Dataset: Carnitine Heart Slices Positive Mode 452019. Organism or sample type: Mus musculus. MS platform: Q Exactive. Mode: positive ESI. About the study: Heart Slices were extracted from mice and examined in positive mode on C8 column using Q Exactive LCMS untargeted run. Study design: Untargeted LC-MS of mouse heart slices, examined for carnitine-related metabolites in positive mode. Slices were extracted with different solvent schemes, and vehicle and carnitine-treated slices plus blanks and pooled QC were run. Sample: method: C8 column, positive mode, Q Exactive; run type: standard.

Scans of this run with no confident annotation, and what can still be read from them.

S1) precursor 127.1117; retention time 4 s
# dominant
84.0448 81.0703 [C6H9+] 69.0704 [C5H9+] 67.0549 [C5H7+] 55.0550 [C4H7+]
# major
109.1014 [C8H13+] 86.0605 83.0858 [C6H11+] 83.0497 [C5H7O+] 82.0656 79.0548 [C6H7+] 71.0498 [C4H7O+] 69.0341 [C4H5O+] 57.0342 [C3H5O+]
Best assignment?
Likely formula C8H14O ([M+H]+, ion C8H15O+). (p = 0.95).
Structure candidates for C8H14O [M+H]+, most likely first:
  0.13 6-octenal, CC=CCCCCC=O
  0.10 Oct-1-en-3-one, C=CC(=O)CCCCC
  0.77 something else

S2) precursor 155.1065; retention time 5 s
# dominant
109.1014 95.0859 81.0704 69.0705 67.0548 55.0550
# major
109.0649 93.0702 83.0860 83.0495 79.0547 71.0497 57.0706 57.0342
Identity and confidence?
Precursor loses CH2O2 to 109.1014, C2H6O to 109.0649, C2H4O2 to 95.0859. By mass alone: 109.1014 C8H13+, 109.0649 C7H9O+, 95.0859 C7H11+, 93.0702 C7H9+, 83.0860 C6H11+, 83.0495 C5H7O+, 81.0704 C6H9+, 79.0547 C6H7+, 71.0497 C4H7O+. No formula scored well. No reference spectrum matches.

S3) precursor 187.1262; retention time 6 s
# dominant
88.0219 [C3H6NS+] 83.0860 [C6H11+ (piece *C1CCCCC1)]
# major
187.1264 [C9H19N2S+ (precursor)] 109.1014 [C8H13+] 81.0704 [C6H9+] 69.0705 [C5H9+] 67.0548 [C5H7+] 57.0706 [C4H9+] 55.0550 [C4H7+]
# minor
119.0859 105.0701 97.1013 [C7H13+] 95.0858 [C7H11+] 84.0450
Annotation?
Likely 3-cyclohexyl-1,1-dimethylthiourea, CN(C)C(=S)NC1CCCCC1 (C9H18N2S, [M+H]+). A better scan would help confirm this. (p = 0.73).
Structure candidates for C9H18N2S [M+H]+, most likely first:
  0.73 3-cyclohexyl-1,1-dimethylthiourea, CN(C)C(=S)NC1CCCCC1
  0.27 something else

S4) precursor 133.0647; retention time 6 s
# dominant
105.0702 [C8H9+] 79.0547 [C6H7+] 55.0186 [C3H3O+]
# major
133.0648 [C9H9O+ (precursor)] 115.0543 [C9H7+] 107.0857 107.0494 [C7H7O+] 103.0546 [C8H7+] 93.0700 91.0545 [C7H7+] 88.0220
# minor
131.0854 116.0570 106.0736
Best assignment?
Likely formula C9H8O ([M+H]+, ion C9H9O+). (p = 0.73).
Structure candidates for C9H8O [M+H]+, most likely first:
  0.06 cinnamaldehyde, O=CC=Cc1ccccc1
  0.06 4H-1-Benzopyran, C1=COc2ccccc2C1
  0.88 something else

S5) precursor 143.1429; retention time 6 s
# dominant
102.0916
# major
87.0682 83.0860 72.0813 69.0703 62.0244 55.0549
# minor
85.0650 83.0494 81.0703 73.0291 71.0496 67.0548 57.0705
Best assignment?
Likely formula C9H18O ([M+H]+, ion C9H19O+). Some main peaks are unassigned, so the spectrum may be mixed.

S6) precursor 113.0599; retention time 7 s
# dominant
113.0598 [C6H9O2+ (precursor)] 69.0704 [C5H9+] 69.0341 [C4H5O+]
# major
96.0810 79.0547 67.0548 [C5H7+]
# minor
97.0651 95.0859 95.0496 [C6H7O+] 86.0604 73.0474 71.0497 [C4H7O+] 68.0500 55.0550 [C4H7+]
Annotation?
Tentative composition C6H9O2+. May be an in-source fragment. (p = 0.89)

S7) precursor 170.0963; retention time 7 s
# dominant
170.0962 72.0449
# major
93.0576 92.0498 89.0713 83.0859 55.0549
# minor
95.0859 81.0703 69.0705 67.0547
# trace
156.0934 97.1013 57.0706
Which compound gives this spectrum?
Ion formula C12H12N+; adduct and structure open.

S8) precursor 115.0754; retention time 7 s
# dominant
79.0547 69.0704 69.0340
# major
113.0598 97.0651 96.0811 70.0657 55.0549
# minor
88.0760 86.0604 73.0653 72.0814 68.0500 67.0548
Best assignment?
Precursor loses H2O to 97.0651, 2 H2O to 79.0547, CH2O2 to 69.0704, C2H6O to 69.0340. By mass alone: 113.0598 C6H9O2+, 97.0651 C6H9O+, 86.0604 C4H8NO+, 73.0653 C4H9O+, 70.0657 C4H8N+, 69.0340 C4H5O+. No formula scored well. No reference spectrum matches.

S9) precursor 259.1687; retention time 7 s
# dominant
259.1687 [C17H23O2+ (precursor)] 57.0706 [C4H9+]
# major
71.0860 [C5H11+]
# minor
257.2465 244.1452 [C16H20O2+•] 205.1225 [C13H17O2+] 203.1063 [C13H15O2+] 95.0860 [C7H11+] 93.0703 [C7H9+] 89.0600 85.1017 [C6H13+] 83.0860 [C6H11+] 69.0705 [C5H9+] 55.0550 [C4H7+]
Best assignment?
Tentative composition C17H23O2+. (p = 0.86)

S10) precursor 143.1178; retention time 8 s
# dominant
102.0916 [C5H12NO+]
# major
87.0682 83.0859 [C6H11+] 72.0814 [C4H10N+] 69.0704 [C5H9+] 62.0243 55.0549 [C4H7+]
# minor
128.0617 97.0651 [C6H9O+] 84.0448 [C4H6NO+] 83.0497 [C5H7O+] 81.0703 [C6H9+] 71.0496 [C4H7O+] 70.0655 [C4H8N+]
What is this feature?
Tentative composition C7H15N2O+. (p = 0.90)

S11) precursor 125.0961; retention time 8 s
# dominant
81.0704 [C6H9+] 79.0547 [C6H7+]
# major
125.0963 [C8H13O+ (precursor)] 123.0438 97.0652 [C6H9O+] 97.0287 95.0495 [C6H7O+] 84.0450 83.0497 [C5H7O+] 69.0704 [C5H9+] 69.0342 [C4H5O+] 67.0548 [C5H7+] 55.0549 [C4H7+] 53.0393 [C4H5+]
Annotation?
Likely formula C8H12O ([M+H]+, ion C8H13O+). (p = 0.70)

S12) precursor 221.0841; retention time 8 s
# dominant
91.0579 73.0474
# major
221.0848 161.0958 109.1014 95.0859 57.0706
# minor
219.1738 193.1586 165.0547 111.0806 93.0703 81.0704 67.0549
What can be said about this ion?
By mass alone: 111.0806 C7H11O+, 109.1014 C8H13+, 95.0859 C7H11+, 93.0703 C7H9+, 81.0704 C6H9+. No formula scored well. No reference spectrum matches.

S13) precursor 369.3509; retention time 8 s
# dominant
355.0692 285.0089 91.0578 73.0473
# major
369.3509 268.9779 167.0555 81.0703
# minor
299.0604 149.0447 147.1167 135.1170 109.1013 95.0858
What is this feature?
Ion formula C27H45+; adduct and structure open. A better scan would help confirm this. Some main peaks are unassigned, so the spectrum may be mixed.

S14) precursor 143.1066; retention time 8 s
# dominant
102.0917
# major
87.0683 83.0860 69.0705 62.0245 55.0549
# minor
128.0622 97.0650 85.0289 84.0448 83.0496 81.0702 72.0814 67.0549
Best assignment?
Likely formula C8H14O2 ([M+H]+, ion C8H15O2+). Some main peaks are unassigned, so the spectrum may be mixed.

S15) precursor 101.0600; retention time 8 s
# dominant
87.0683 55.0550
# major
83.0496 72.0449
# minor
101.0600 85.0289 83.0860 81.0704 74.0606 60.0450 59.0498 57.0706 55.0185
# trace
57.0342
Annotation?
Ion formula C5H9O2+; adduct and structure open. A better scan would help confirm this. Some main peaks are unassigned, so the spectrum may be mixed.
